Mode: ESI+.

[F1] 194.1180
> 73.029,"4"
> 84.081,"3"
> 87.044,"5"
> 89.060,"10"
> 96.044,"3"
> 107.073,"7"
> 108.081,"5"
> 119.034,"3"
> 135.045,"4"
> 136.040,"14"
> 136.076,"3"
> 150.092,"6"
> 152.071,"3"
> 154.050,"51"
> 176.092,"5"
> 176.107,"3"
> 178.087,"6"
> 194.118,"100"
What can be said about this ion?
Ion formula probably C11H16NO2+. RT 20 s.

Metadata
Source: Homo sapiens
Mass spectrometer: Q Exactive
Study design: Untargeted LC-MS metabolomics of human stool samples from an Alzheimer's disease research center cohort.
Material: stool
Data set: U19 Stanford ADRC Samples
Keywords: metabolomics, stool samples
